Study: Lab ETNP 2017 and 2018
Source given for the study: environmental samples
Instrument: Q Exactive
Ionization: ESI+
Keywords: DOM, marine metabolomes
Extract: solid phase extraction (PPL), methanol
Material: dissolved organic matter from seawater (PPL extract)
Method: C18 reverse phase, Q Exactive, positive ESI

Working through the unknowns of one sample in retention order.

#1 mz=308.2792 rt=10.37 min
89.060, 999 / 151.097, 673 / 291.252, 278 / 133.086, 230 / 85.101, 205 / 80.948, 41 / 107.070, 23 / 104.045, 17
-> [M+NH4]+ of C16H34O4; a weak lead is 2-[2-(2-decoxyethoxy)ethoxy]ethanol, CCCCCCCCCCOCCOCCOCCO or something close to it. Class: Organooxygen compounds.
Ranked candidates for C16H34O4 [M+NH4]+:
2-[2-(2-decoxyethoxy)ethoxy]ethanol, CCCCCCCCCCOCCOCCOCCO (56%)
2-[2-[2-(8-methylnonoxy)ethoxy]ethoxy]ethanol, CC(C)CCCCCCCOCCOCCOCCO (11%)
not listed (33%)
Peaks:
291.252: C16H35O4+ loss of NH3
151.097: C6H15O4+
85.101: C6H13+

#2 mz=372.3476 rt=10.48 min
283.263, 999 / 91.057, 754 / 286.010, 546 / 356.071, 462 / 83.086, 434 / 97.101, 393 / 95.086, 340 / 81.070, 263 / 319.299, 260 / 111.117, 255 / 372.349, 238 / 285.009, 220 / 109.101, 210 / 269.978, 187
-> Ion C22H46NO3+, likely [M+H]+ of C22H45NO3; structure open.
Peaks:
372.349: precursor
319.299: C22H39O+ loss of 2 H2O + NH3
283.263: C18H35O2+ loss of C4H11NO
111.117: C8H15+
109.101: C8H13+
97.101: C7H13+
95.086: C7H11+
83.086: C6H11+
81.070: C6H9+

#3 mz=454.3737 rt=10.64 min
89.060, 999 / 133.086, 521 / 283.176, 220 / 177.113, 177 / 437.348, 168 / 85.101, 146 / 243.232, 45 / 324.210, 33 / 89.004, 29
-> [M+NH4]+ of C23H48O7; a weak lead is CCCCCCCCCCCOCCOCCOCCOCCOCCOCCO or something close to it. Class: Organooxygen compounds.
Ranked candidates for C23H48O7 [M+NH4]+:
CCCCCCCCCCCOCCOCCOCCOCCOCCOCCO (66%)
not listed (34%)
Peaks:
437.348: C23H49O7+ loss of NH3
283.176: C12H27O7+
243.232: C15H31O2+
177.113: C8H17O4+
133.086: C6H13O3+
89.060: C4H9O2+
85.101: C6H13+

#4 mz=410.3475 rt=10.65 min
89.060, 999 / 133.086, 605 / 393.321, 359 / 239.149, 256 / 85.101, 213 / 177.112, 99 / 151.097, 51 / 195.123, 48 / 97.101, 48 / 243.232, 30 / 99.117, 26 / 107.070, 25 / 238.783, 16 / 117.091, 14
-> [M+NH4]+ of C21H44O6; a weak lead is 2-[2-[2-[2-(2-undecoxyethoxy)ethoxy]ethoxy]ethoxy]ethanol, CCCCCCCCCCCOCCOCCOCCOCCOCCO or something close to it. Class: Organooxygen compounds.
Ranked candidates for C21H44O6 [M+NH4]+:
2-[2-[2-[2-(2-undecoxyethoxy)ethoxy]ethoxy]ethoxy]ethanol, CCCCCCCCCCCOCCOCCOCCOCCOCCO (66%)
CC(C)CCCCCCCCOCCOCCOCCOCCOCCO (5%)
not listed (29%)
Peaks:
393.321: C21H45O6+ loss of NH3
239.149: C10H23O6+
195.123: C8H19O5+
151.097: C6H15O4+
97.101: C7H13+
85.101: C6H13+

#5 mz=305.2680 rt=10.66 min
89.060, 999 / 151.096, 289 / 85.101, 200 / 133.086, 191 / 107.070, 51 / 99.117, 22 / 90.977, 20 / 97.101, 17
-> Likely 2-[2-(2-undecoxyethoxy)ethoxy]ethanol, CCCCCCCCCCCOCCOCCOCCO or a close isomer (C17H36O4, [M+H]+). Class: Organooxygen compounds.
Ranked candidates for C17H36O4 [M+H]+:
2-[2-(2-undecoxyethoxy)ethoxy]ethanol, CCCCCCCCCCCOCCOCCOCCO (71%)
2-[2-[2-(8-methyldecoxy)ethoxy]ethoxy]ethanol, CCC(C)CCCCCCCOCCOCCOCCO (3%)
not listed (26%)
Peaks:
151.096: C6H15O4+
107.070: C4H11O3+
85.101: C6H13+

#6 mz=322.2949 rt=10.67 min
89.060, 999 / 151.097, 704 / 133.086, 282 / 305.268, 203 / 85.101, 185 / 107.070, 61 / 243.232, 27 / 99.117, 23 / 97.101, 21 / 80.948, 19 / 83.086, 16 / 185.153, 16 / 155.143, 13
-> [M+NH4]+ of C17H36O4; a weak lead is 2-[2-(2-undecoxyethoxy)ethoxy]ethanol, CCCCCCCCCCCOCCOCCOCCO or something close to it. Class: Organooxygen compounds.
Ranked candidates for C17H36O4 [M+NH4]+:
2-[2-(2-undecoxyethoxy)ethoxy]ethanol, CCCCCCCCCCCOCCOCCOCCO (69%)
2-[2-[2-(9-methyldecoxy)ethoxy]ethoxy]ethanol, CC(C)CCCCCCCCOCCOCCOCCO (7%)
not listed (24%)
Peaks:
305.268: C17H37O4+ loss of NH3
151.097: C6H15O4+
107.070: C4H11O3+
85.101: C6H13+

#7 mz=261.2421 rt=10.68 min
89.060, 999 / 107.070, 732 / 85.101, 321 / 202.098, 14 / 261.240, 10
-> Likely 2-(2-undecoxyethoxy)ethanol, CCCCCCCCCCCOCCOCCO or a close isomer (C15H32O3, [M+H]+). Class: Organooxygen compounds.
Ranked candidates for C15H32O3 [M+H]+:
2-(2-undecoxyethoxy)ethanol, CCCCCCCCCCCOCCOCCO (72%)
not listed (28%)
Peaks:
261.240: precursor
107.070: C4H11O3+
85.101: C6H13+

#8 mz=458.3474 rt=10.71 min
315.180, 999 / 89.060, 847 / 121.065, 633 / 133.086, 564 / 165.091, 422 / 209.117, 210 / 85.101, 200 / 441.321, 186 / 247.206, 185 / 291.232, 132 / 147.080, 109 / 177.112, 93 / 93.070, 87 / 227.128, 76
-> [M+NH4]+ of C25H44O6; a weak lead is CCCCCCCCCc1ccc(OCCOCCOCCOCCOCCO)cc1 or something close to it. Class: Benzene and substituted derivatives.
Ranked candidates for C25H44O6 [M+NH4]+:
CCCCCCC(C)(C)c1ccc(OCCOCCOCCOCCOCCO)cc1 (28%)
CCCCCCCCCc1ccc(OCCOCCOCCOCCOCCO)cc1 (14%)
not listed (58%)
Peaks:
441.321: C25H45O6+ loss of NH3
315.180: C16H27O6+
247.206: C17H27O+
227.128: C12H19O4+
209.117: C12H17O3+
165.091: C10H13O2+
147.080: C10H11O+
121.065: C8H9O+
93.070: C7H9+
85.101: C6H13+

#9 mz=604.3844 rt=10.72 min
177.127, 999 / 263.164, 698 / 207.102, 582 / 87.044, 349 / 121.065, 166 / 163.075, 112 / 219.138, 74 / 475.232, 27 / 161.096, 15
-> Likely Cc1cc(CCC(=O)OCCOCCOCCOC(=O)CCc2cc(C)c(O)c(C(C)(C)C)c2)cc(C(C)(C)C)c1O (C34H50O8, [M+NH4]+). Class: Benzene and substituted derivatives.
Ranked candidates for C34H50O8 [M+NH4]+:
Cc1cc(CCC(=O)OCCOCCOCCOC(=O)CCc2cc(C)c(O)c(C(C)(C)C)c2)cc(C(C)(C)C)c1O (85%)
not listed (15%)
Peaks:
263.164: C16H23O3+ (*CCOC(=O)CCc1cc(C)c(O)c(C(C)(C)C)c1)
219.138: C14H19O2+ (*C(=O)CCc1cc(C)c(O)c(C(C)(C)C)c1)
207.102: C12H15O3+
177.127: C12H17O+ (*Cc1cc(C)c(O)c(C(C)(C)C)c1)
163.075: C10H11O2+
121.065: C8H9O+
87.044: C4H7O2+

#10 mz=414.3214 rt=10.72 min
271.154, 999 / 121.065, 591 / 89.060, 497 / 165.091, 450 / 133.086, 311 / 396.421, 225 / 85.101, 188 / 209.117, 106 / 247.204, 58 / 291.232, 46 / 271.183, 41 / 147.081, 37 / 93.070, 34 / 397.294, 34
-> Ion C23H44NO5+, likely [M+NH4]+ of C23H40O5; structure open.
Ranked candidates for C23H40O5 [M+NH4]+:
CCCCCCC(C)(C)c1ccc(OCCOCCOCCOCCO)cc1 (30%)
not listed (70%)
Peaks:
271.154: C14H23O5+
209.117: C12H17O3+
165.091: C10H13O2+
121.065: C8H9O+
85.101: C6H13+

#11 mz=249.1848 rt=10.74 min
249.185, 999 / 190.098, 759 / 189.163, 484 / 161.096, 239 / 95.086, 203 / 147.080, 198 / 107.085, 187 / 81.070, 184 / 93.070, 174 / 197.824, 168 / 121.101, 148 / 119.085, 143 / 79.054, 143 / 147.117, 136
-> Tentative composition C16H25O2+.
Ranked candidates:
Canangalia H, COC(=O)C=C(C)CCC1C(C)(O)CCC(O)C1(C)C as [M+H-2H2O]+ (14%)
C=C1CC(OC(C)=O)C(C)(C)CC2=C(C)CCC12 as [M+H]+ (7%)
(4-ethyl-4-tetracyclo[6.2.1.13,6.02,7]dodecanyl) acetate, CCC1(OC(C)=O)CC2CC1C1C3CCC(C3)C21 as [M+H]+ (3%)
not listed (76%)
Peaks:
249.185: precursor
189.163: C14H21+ loss of C2H4O2
161.096: C11H13O+ loss of C5H12O
147.117: C11H15+
147.080: C10H11O+
121.101: C9H13+
119.085: C9H11+
107.085: C8H11+
95.086: C7H11+
93.070: C7H9+
81.070: C6H9+
79.054: C6H7+

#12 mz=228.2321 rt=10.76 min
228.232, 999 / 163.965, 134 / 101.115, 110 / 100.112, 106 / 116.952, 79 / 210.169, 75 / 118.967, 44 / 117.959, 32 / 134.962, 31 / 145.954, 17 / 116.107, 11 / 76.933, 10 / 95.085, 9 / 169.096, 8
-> The ion is C14H30NO+. A better scan would help confirm this.

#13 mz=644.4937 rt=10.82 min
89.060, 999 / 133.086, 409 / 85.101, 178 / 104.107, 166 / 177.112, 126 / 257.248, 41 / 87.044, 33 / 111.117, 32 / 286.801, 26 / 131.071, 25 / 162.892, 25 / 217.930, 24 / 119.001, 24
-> [M+NH4]+ of C32H66O11; a weak lead is CCCCCCCCCCCCOCCOCCOCCOCCOCCOCCOCCOCCOCCOCCO or something close to it. Class: Organooxygen compounds.
Ranked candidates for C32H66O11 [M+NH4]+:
CCCCCCCCCCCCOCCOCCOCCOCCOCCOCCOCCOCCOCCOCCO (62%)
not listed (38%)
Peaks:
257.248: C16H33O2+
177.112: C8H17O4+
133.086: C6H13O3+
89.060: C4H9O2+
85.101: C6H13+

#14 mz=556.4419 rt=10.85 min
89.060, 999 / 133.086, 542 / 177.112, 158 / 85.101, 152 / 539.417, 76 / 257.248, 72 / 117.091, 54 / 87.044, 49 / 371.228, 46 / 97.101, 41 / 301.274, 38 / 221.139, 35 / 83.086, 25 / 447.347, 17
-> [M+NH4]+ of C28H58O9; a weak lead is Octaethylene glycol monododecyl ether, CCCCCCCCCCCCOCCOCCOCCOCCOCCOCCOCCOCCO or something close to it. Class: Organooxygen compounds.
Ranked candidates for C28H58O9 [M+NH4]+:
Octaethylene glycol monododecyl ether, CCCCCCCCCCCCOCCOCCOCCOCCOCCOCCOCCOCCO (58%)
not listed (42%)
Peaks:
539.417: C28H59O9+ loss of NH3
371.228: C16H35O9+
257.248: C16H33O2+
177.112: C8H17O4+
133.086: C6H13O3+
117.091: C6H13O2+
97.101: C7H13+
89.060: C4H9O2+
87.044: C4H7O2+
85.101: C6H13+

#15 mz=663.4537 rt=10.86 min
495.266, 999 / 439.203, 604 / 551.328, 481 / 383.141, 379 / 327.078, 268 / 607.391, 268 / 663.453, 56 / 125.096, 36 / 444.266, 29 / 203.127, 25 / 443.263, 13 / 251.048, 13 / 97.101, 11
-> Likely Tris(2,4-di-tert-butylphenyl)phosphate, CC(C)(C)c1ccc(OP(=O)(Oc2ccc(C(C)(C)C)cc2C(C)(C)C)Oc2ccc(C(C)(C)C)cc2C(C)(C)C)c(C(C)(C)C)c1 (C42H63O4P, [M+H]+). Class: Organic phosphoric acids and derivatives.
Ranked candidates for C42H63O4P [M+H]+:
Tris(2,4-di-tert-butylphenyl)phosphate, CC(C)(C)c1ccc(OP(=O)(Oc2ccc(C(C)(C)C)cc2C(C)(C)C)Oc2ccc(C(C)(C)C)cc2C(C)(C)C)c(C(C)(C)C)c1 (77%)
tris(3,5-ditert-butylphenyl) phosphate, CC(C)(C)c1cc(OP(=O)(Oc2cc(C(C)(C)C)cc(C(C)(C)C)c2)Oc2cc(C(C)(C)C)cc(C(C)(C)C)c2)cc(C(C)(C)C)c1 (4%)
not listed (19%)
Peaks:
663.453: precursor
607.391: C38H56O4P+ loss of C4H8
551.328: C34H48O4P+
495.266: C30H40O4P+
439.203: C26H32O4P+
383.141: C22H24O4P+
327.078: C18H16O4P+

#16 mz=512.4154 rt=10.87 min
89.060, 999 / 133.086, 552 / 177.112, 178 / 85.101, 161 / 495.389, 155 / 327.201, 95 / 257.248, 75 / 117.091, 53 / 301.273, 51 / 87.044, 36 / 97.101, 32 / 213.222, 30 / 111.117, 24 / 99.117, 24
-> Likely Dodecylheptaglycol, CCCCCCCCCCCCOCCOCCOCCOCCOCCOCCOCCO or a close isomer (C26H54O8, [M+NH4]+). Class: Organooxygen compounds.
Ranked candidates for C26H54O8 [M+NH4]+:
Dodecylheptaglycol, CCCCCCCCCCCCOCCOCCOCCOCCOCCOCCOCCO (70%)
not listed (30%)
Peaks:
495.389: C26H55O8+ loss of NH3
327.201: C14H31O8+
257.248: C16H33O2+
177.112: C8H17O4+
133.086: C6H13O3+
117.091: C6H13O2+
89.060: C4H9O2+
85.101: C6H13+

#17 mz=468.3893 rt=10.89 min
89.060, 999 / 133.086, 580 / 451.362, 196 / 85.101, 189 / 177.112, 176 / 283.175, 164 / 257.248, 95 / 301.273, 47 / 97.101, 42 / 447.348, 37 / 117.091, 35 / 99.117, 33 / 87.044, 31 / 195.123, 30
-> Ion C24H54NO7+, likely [M+NH4]+ of C24H50O7; structure open. Class: Organooxygen compounds.
Ranked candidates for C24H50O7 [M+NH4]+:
Hexaethylene glycol monododecyl ether, CCCCCCCCCCCCOCCOCCOCCOCCOCCOCCO (38%)
CCCCCCCCCCC(C)OCCOCCOCCOCCOCCOCCO (in silico) (5%)
not listed (57%)
Peaks:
451.362: C24H51O7+ loss of NH3
283.175: C12H27O7+
257.248: C16H33O2+
97.101: C7H13+
85.101: C6H13+

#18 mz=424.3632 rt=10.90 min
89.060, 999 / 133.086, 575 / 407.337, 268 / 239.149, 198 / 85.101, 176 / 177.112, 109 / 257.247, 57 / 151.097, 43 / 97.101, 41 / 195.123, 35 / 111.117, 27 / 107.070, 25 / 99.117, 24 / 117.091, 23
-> Likely Laureth-5, CCCCCCCCCCCCOCCOCCOCCOCCOCCO or a close isomer (C22H46O6, [M+NH4]+). Class: Organooxygen compounds.
Ranked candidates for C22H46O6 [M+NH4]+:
Laureth-5, CCCCCCCCCCCCOCCOCCOCCOCCOCCO (82%)
not listed (18%)
Peaks:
407.337: C22H47O6+ loss of NH3
239.149: C10H23O6+
151.097: C6H15O4+
97.101: C7H13+
85.101: C6H13+

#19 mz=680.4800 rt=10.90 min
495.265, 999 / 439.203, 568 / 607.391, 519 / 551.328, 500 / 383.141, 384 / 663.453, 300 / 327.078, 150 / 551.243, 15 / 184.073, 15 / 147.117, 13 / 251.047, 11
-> Likely Tris(2,4-di-tert-butylphenyl)phosphate, CC(C)(C)c1ccc(OP(=O)(Oc2ccc(C(C)(C)C)cc2C(C)(C)C)Oc2ccc(C(C)(C)C)cc2C(C)(C)C)c(C(C)(C)C)c1 (C42H63O4P, [M+NH4]+). Class: Organic phosphoric acids and derivatives.
Ranked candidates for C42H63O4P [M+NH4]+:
Tris(2,4-di-tert-butylphenyl)phosphate, CC(C)(C)c1ccc(OP(=O)(Oc2ccc(C(C)(C)C)cc2C(C)(C)C)Oc2ccc(C(C)(C)C)cc2C(C)(C)C)c(C(C)(C)C)c1 (84%)
not listed (16%)
Peaks:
663.453: C42H64O4P+ loss of NH3
607.391: C38H56O4P+ loss of C4H11N
551.328: C34H48O4P+
495.265: C30H40O4P+
439.203: C26H32O4P+
383.141: C22H24O4P+
327.078: C18H16O4P+

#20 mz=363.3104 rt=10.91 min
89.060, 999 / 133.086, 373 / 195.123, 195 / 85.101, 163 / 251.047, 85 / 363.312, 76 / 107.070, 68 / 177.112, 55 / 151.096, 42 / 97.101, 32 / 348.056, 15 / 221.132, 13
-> [M+H]+ of C20H42O5; a weak lead is 3,6,9,12-Tetraoxatetracosan-1-ol, CCCCCCCCCCCCOCCOCCOCCOCCO or something close to it. Class: Organooxygen compounds.
Ranked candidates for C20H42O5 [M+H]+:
3,6,9,12-Tetraoxatetracosan-1-ol, CCCCCCCCCCCCOCCOCCOCCOCCO (30%)
2-[2-[2-[2-(3-methylundecoxy)ethoxy]ethoxy]ethoxy]ethanol, CCCCCCCCC(C)CCOCCOCCOCCOCCO (3%)
not listed (67%)
Peaks:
363.312: precursor
195.123: C8H19O5+
151.096: C6H15O4+
107.070: C4H11O3+
85.101: C6H13+

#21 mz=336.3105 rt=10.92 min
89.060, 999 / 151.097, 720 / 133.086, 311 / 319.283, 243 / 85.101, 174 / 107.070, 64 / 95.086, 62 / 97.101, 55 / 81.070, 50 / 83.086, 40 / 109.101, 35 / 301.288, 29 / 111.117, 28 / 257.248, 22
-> Likely Triethylene Glycol Monododecyl Ether, CCCCCCCCCCCCOCCOCCOCCO or a close isomer (C18H38O4, [M+NH4]+). Class: Organooxygen compounds.
Ranked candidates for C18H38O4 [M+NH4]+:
Triethylene Glycol Monododecyl Ether, CCCCCCCCCCCCOCCOCCOCCO (72%)
2-[2-[2-(10-methylundecoxy)ethoxy]ethoxy]ethanol, CC(C)CCCCCCCCCOCCOCCOCCO (6%)
2-[2-[2-(3-methylundecoxy)ethoxy]ethoxy]ethanol, CCCCCCCCC(C)CCOCCOCCOCCO (5%)
2-[2-[2-(9-methylundecoxy)ethoxy]ethoxy]ethanol, CCC(C)CCCCCCCCOCCOCCOCCO (4%)
2-[2-[2-(5-methylundecoxy)ethoxy]ethoxy]ethanol, CCCCCCC(C)CCCCOCCOCCOCCO (3%)
not listed (10%)
Peaks:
319.283: C18H39O4+ loss of NH3
151.097: C6H15O4+
107.070: C4H11O3+
97.101: C7H13+
95.086: C7H11+
85.101: C6H13+
81.070: C6H9+

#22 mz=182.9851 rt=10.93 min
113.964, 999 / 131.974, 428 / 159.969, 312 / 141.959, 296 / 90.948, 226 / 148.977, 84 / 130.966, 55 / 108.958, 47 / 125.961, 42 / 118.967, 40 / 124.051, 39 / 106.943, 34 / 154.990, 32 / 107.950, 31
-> Reads as iron adduct ion (FeC5H7N2O2+).

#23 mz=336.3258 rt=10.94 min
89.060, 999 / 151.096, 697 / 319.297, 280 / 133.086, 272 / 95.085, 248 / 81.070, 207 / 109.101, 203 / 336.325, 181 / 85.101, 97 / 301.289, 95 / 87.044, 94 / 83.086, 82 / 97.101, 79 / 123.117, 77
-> Tentative composition C22H42NO+. A better scan would help confirm this. Some main peaks are unassigned, so the spectrum may be mixed.

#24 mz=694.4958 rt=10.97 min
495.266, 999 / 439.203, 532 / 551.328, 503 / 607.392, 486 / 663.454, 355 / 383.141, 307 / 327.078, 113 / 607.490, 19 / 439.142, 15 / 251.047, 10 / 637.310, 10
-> Mass differences fit CH5N to 663.454. Ranked ion formulas (unconfirmed): C43H69NO4P+, score 0.12.

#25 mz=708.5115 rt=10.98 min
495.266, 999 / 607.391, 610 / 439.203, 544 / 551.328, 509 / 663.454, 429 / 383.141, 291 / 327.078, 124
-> Mass differences fit C2H7N to 663.454. Ranked ion formulas (unconfirmed): C44H71NO4P+, score 0.12.

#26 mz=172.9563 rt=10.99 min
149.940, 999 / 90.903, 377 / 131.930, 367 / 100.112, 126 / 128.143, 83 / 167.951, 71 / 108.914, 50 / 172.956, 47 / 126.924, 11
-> Likely inorganic or metal-containing ion.

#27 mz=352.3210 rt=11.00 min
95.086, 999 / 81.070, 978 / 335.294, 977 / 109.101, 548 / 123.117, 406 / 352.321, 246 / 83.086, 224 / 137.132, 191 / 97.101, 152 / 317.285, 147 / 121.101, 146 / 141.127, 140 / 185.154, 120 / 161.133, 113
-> A weak lead: FA 22:3, C22H38O2, [M+NH4]+.
Peaks:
352.321: precursor
335.294: C22H39O2+ loss of NH3
317.285: C22H37O+ loss of H2O + NH3
185.154: C11H21O2+
161.133: C12H17+
141.127: C9H17O+
137.132: C10H17+
123.117: C9H15+
121.101: C9H13+
109.101: C8H13+
97.101: C7H13+
95.086: C7H11+
83.086: C6H11+
81.070: C6H9+

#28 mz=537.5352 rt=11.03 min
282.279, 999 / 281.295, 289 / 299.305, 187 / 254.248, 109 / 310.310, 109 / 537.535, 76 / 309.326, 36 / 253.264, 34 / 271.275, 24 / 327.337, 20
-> [M+H]+ of C34H68N2O2; a weak lead is N-[2-(hexadecanoylamino)ethyl]hexadecanamide, CCCCCCCCCCCCCCCC(=O)NCCNC(=O)CCCCCCCCCCCCCCC or something close to it. Class: Fatty Acyls.
Ranked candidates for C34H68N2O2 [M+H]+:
N-[2-(hexadecanoylamino)ethyl]hexadecanamide, CCCCCCCCCCCCCCCC(=O)NCCNC(=O)CCCCCCCCCCCCCCC (57%)
CCCCCCCCCCCCCCCCCC(=O)NCCNC(=O)CCCCCCCCCCCCC (in silico) (4%)
not listed (39%)
Peaks:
537.535: precursor
310.310: C20H40NO+
299.305: C18H39N2O+
282.279: C18H36NO+
281.295: C18H37N2+
254.248: C16H32NO+

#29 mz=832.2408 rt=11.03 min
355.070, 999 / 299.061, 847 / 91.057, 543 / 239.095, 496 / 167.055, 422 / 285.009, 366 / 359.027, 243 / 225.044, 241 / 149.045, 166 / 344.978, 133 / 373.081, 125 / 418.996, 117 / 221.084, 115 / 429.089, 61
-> Likely siloxane background ion.
